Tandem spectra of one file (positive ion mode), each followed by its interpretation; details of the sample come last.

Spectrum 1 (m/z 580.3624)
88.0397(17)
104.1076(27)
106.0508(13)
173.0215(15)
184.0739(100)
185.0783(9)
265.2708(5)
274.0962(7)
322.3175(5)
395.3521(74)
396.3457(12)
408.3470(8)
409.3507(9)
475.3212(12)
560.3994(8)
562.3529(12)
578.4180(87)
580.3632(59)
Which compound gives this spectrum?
Probably LPS 22:1, C28H54NO9P, as [M+H]+. Retention 599 s.
Fragment ions: 88.0397: C3H6NO2+; 104.1076: C5H14NO+; 106.0508: C3H8NO3+; 173.0215: C3H10O6P+; 184.0739: C5H15NO4P+; 395.3521: C25H47O3+; 408.3470: C25H46NO3+; 475.3212: C25H48O6P+; 562.3529: C28H53NO8P+ (H2O lost); 580.3632: C28H55NO9P+ (precursor)

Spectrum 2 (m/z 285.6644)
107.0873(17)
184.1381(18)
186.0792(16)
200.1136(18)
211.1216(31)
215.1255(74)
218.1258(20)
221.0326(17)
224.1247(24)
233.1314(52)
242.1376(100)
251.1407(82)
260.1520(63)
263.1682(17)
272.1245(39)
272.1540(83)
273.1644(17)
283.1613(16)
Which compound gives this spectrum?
Formula: undetermined. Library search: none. Retention 358 s.

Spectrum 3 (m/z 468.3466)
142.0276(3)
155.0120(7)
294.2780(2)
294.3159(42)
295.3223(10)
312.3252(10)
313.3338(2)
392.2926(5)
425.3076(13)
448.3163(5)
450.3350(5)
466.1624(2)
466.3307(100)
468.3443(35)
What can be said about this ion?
Ion formula C23H51NO6P+; adduct and structure open. Retention 548 s.

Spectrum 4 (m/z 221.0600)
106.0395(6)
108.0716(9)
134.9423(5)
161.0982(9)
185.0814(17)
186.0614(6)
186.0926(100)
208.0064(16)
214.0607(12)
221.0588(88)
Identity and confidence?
Best ion formula, uncertain: C10H10ClN4+. A better scan would help confirm this. Much of the strong signal is not assigned to this ion. Retention 168 s.

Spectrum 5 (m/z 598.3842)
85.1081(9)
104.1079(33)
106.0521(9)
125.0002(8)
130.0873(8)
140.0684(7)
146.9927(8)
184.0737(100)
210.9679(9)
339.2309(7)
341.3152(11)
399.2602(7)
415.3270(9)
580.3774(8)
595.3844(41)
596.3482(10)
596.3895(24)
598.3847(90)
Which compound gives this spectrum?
Best ion formula, uncertain: C30H58NNaO7P+. Retention 530 s.
Fragment ions: 104.1079: C5H14NO+; 130.0873: C6H12NO2+; 140.0684: C5H11NNaO2+; 339.2309: C16H36O5P+; 580.3774: C30H56NNaO6P+ (H2O lost); 598.3847: C30H58NNaO7P+ (precursor)

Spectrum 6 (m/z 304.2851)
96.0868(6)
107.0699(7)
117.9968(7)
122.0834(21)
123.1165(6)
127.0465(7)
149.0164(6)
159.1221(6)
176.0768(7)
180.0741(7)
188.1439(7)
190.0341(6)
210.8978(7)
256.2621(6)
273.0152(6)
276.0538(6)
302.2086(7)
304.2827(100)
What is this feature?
Formula: undetermined. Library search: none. Retention 404 s.

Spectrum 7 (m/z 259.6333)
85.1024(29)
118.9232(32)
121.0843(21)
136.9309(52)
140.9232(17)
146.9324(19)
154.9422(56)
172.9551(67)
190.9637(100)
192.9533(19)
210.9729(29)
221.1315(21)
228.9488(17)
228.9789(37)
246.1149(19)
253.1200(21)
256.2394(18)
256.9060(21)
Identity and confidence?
Likely inorganic or metal-containing ion. Retention 503 s.

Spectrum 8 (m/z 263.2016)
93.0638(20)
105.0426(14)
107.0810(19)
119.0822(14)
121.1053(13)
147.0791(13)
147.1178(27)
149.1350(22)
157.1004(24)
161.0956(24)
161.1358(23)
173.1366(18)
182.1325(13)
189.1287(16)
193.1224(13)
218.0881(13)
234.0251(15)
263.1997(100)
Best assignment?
Formula: undetermined. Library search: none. Retention 454 s.

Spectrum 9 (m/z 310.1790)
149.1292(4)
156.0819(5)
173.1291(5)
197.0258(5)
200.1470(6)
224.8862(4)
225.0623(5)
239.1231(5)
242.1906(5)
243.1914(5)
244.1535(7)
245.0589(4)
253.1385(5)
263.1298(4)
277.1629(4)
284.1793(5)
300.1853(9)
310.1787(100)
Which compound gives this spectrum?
Best ion formula, uncertain: C18H25NNaO2+. This ion alone may not settle the call. Retention 449 s.

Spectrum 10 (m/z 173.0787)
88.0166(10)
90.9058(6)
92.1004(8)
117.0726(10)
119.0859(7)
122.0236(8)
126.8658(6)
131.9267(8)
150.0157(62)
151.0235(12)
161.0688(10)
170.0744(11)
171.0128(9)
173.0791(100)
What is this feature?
Best ion formula, uncertain: C6H14NaO4+. This spectrum alone may not be enough to confirm it. Retention 311 s.

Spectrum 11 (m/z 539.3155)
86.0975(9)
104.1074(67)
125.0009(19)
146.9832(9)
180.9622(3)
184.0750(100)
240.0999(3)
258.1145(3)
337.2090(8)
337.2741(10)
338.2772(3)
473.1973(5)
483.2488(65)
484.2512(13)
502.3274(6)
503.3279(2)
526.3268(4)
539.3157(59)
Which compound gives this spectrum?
Formula: undetermined. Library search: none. Retention 479 s.

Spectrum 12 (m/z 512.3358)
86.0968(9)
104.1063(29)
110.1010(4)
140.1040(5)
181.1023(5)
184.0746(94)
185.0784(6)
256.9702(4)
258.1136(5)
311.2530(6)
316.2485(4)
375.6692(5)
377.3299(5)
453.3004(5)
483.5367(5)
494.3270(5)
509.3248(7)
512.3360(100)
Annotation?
C24H51NO8P+; most likely C24H50NO8P as [M+H]+. No structure assigned. Likely class: Glycerophospholipids. Retention 457 s.
Fragment ions: 86.0968: C5H12N+; 181.1023: C14H13+; 184.0746: C5H15NO4P+; 316.2485: C17H34NO4+; 453.3004: C22H46O7P+ (C2H5NO lost); 494.3270: C24H49NO7P+ (H2O lost); 512.3360: C24H51NO8P+ (precursor)

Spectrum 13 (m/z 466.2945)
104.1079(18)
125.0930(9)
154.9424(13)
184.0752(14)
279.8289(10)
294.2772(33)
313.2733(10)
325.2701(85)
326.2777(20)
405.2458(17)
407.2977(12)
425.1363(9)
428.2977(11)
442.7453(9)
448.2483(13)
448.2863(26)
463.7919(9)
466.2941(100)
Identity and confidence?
Ion formula C22H45NO7P+; adduct and structure open. Retention 481 s.

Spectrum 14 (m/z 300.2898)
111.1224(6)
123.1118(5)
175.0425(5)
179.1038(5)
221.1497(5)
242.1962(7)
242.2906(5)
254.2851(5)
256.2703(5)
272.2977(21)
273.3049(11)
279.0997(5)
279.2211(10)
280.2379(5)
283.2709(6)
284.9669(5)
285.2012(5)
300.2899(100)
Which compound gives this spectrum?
Best ion formula, uncertain: C18H38NO2+. Retention 582 s.

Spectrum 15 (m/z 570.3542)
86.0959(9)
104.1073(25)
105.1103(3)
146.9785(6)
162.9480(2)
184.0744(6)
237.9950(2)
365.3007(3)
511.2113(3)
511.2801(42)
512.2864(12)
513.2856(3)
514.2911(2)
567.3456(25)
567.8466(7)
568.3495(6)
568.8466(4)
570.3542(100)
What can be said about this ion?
C28H54NNaO7P+; most likely C28H54NO7P as [M+Na]+. No structure assigned. Likely class: Glycerophospholipids. Retention 520 s.
Fragment ions: 86.0959: C5H12N+; 104.1073: C5H14NO+; 511.2801: C25H45NaO7P+ (C3H9N lost); 570.3542: C28H54NNaO7P+ (precursor)

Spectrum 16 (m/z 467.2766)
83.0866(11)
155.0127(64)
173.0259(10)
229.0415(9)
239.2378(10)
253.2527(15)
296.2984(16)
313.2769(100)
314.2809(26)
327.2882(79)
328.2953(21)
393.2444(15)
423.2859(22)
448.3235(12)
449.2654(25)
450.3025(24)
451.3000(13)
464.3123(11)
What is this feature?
Best ion formula, uncertain: C22H44O8P+. Retention 510 s.

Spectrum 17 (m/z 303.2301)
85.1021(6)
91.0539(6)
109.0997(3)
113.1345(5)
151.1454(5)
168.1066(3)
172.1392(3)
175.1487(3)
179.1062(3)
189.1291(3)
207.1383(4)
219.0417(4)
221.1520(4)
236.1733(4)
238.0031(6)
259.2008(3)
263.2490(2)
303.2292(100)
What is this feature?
Ion formula C18H32NaO2+; adduct and structure open. This ion alone may not settle the call. Retention 612 s.

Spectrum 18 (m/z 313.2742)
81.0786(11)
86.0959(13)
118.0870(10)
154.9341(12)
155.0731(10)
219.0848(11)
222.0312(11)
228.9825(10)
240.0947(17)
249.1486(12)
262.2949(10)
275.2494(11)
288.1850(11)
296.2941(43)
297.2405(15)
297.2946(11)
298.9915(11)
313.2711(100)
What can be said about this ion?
Formula: undetermined. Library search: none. Retention 482 s.

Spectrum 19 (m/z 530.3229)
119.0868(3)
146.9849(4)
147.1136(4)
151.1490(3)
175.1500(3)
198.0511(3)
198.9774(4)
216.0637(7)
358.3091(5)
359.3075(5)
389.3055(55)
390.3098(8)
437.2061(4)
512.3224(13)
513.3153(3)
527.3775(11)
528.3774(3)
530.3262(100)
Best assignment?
A weak lead: LPE 22:4, C27H48NO7P, [M+H]+. Retention 510 s.
Fragment ions: 119.0868: C9H11+; 146.9849: C4H4O4P+; 151.1490: C11H19+; 216.0637: C5H15NO6P+; 389.3055: C25H41O3+; 530.3262: C27H49NO7P+ (precursor)

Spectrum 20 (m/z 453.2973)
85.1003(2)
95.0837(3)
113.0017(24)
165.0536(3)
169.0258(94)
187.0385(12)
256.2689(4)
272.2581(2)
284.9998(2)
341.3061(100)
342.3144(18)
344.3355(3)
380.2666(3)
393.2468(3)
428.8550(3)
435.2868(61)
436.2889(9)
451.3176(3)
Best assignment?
Tentatively CCCCCCCCCCCCCCCCCC(=O)OCC(O)COP(=O)(O)OC or a related isomer (C22H45O7P, [M+H]+). This ion alone may not settle the call. Retention 626 s.
Fragment ions: 169.0258: C4H10O5P+; 341.3061: C21H41O3+; 435.2868: C22H44O6P+ (H2O lost)

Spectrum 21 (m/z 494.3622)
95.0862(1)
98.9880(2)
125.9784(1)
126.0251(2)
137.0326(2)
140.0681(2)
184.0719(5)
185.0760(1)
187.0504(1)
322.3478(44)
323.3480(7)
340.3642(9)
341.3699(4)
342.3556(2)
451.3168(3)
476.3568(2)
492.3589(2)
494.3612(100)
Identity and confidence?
Probably LPE O-20:1, C25H52NO6P, as [M+H]+. A better scan would help confirm this. Retention 602 s.
Fragment ions: 322.3478: C22H44N+

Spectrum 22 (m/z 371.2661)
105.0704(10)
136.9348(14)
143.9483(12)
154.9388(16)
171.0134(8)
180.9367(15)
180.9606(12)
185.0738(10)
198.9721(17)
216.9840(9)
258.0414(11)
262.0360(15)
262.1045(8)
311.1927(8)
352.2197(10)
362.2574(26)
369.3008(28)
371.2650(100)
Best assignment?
Formula: undetermined. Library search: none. Retention 598 s.

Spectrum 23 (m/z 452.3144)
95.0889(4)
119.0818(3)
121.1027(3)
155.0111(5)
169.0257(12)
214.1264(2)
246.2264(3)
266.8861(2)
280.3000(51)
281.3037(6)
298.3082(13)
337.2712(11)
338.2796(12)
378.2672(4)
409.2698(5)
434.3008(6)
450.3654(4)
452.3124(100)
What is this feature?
Best ion formula, uncertain: C22H47NO6P+. This spectrum alone may not be enough to confirm it. Retention 526 s.
Fragment ions: 155.0111: C3H8O5P+; 169.0257: C4H10O5P+; 280.3000: C19H38N+; 452.3124: C22H47NO6P+ (precursor)

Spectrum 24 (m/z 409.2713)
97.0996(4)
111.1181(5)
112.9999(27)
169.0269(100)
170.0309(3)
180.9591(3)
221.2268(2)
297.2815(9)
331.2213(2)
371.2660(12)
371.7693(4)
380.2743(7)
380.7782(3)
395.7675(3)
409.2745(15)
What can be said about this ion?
Formula candidates: C20H42O6P+ (46% of fragment height). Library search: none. Retention 587 s.

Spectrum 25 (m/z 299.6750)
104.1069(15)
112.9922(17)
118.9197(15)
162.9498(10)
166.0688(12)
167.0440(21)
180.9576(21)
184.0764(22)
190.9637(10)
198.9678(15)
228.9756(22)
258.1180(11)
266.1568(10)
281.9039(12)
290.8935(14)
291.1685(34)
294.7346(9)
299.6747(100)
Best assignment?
Formula: undetermined. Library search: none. Retention 545 s.

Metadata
Species: Mus musculus
Mass spectrometer: maXis
Material: colon
Treatment: poly I:C, no Streptococcus
Data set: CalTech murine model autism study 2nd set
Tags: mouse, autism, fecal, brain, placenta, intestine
